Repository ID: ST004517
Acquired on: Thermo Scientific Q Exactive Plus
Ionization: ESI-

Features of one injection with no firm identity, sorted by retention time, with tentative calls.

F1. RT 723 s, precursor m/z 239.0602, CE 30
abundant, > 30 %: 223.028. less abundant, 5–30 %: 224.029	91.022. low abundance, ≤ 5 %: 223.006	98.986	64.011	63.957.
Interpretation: Ranked ion formulas (unconfirmed): C8H15O6S- (58% of fragment height).

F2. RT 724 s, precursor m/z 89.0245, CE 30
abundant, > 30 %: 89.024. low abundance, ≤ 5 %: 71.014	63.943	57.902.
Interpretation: C3H5O3-; most likely C3H6O3 as [M-H]-. No structure assigned.

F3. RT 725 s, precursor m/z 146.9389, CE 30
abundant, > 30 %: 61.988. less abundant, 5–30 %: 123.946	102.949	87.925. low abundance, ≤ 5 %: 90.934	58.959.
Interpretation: Reads as inorganic or metal-containing ion. The spectrum may be mixed.

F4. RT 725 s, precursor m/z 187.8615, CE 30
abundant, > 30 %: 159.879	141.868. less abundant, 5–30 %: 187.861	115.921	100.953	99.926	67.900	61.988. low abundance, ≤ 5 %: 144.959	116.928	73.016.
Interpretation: Reads as inorganic or metal-containing ion.

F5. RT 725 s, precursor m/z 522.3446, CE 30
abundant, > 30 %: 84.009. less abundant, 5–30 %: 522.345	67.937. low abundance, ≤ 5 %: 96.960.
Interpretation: Ranked ion formulas (unconfirmed): C29H48NO7- (56% of fragment height). If right, neutral C29H49NO7, [M-H]-.

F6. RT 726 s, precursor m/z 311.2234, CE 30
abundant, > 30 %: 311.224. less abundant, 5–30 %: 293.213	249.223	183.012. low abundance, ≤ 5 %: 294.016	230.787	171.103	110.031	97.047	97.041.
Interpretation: Tentatively the lipid FA 18:2;O2 (C18H32O4, [M-H]-). A better scan would help confirm this.
Peaks:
311.224 precursor
293.213 C18H29O3- (H2O lost)
249.223 C17H29O- (CH2O3 lost)
171.103 C9H15O3-

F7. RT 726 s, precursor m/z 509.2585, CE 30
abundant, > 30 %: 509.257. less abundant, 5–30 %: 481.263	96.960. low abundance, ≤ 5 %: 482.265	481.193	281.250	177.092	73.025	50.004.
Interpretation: Best ion formula, uncertain: C27H41O7S-.
Peaks:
509.257 precursor
481.263 C26H41O6S- (CO lost)
177.092 C11H13O2-
96.960 HO4S-

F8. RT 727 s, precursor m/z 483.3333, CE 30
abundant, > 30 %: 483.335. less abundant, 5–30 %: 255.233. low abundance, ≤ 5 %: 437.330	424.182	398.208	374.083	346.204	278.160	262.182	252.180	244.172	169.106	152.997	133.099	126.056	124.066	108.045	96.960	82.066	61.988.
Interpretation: Best ion formula, uncertain: C27H47O7-. A better scan would help confirm this.

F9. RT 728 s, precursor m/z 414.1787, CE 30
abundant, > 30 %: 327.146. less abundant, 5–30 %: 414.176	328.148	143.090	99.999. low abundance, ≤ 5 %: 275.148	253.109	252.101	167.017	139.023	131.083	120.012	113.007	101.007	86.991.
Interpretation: Ranked ion formulas (unconfirmed): C20H32NO4S2- (80% of fragment height).

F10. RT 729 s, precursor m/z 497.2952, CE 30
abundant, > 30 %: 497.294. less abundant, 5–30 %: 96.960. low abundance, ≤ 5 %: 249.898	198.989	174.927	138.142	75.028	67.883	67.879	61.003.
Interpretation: C27H45O6S-; most likely C27H48O7S as [M-H-H2O]-. No structure assigned. This ion alone may not settle the call.
Peaks:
497.294 precursor
96.960 HO4S-

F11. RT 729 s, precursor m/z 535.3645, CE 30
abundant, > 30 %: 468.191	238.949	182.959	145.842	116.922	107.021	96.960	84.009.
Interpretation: Best ion formula, uncertain: C31H51O7-.

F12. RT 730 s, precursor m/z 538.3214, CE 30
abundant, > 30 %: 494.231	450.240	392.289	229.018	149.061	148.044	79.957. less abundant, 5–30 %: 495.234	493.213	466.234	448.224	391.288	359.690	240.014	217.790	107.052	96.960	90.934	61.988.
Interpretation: Best ion formula, uncertain: C29H48NO6S-. A better scan would help confirm this. The spectrum may be mixed.

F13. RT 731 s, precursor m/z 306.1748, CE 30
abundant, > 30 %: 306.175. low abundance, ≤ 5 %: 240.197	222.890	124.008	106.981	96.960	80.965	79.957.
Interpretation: [M-H]- of C14H29NO4S; probably Tau-C12:0, CCCCCCCCCCCC(=O)NCCS(=O)(=O)O or a near isomer.
Possible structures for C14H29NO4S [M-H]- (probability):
0.47 Tau-C12:0, CCCCCCCCCCCC(=O)NCCS(=O)(=O)O
0.53 not listed
Peaks:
306.175 precursor
240.197 C14H26NO2- (H2O2S lost)
124.008 C2H6NO3S-
106.981 C2H3O3S-
96.960 HO4S-
80.965 HO3S-

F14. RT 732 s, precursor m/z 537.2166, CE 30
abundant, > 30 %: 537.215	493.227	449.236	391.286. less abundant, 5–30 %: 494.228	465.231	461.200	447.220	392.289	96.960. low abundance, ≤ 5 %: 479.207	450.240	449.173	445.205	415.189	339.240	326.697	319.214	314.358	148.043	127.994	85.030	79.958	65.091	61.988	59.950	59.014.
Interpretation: Precursor loses CO2 to 493.227.

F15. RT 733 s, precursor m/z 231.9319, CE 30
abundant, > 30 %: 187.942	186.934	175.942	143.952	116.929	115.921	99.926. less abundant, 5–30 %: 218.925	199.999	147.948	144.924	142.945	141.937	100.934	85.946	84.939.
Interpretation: Reads as inorganic or metal-containing ion.

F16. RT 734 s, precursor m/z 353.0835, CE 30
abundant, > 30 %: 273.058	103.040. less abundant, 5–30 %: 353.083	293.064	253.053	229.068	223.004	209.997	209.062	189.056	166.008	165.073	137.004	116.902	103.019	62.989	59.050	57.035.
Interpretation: Unassigned.
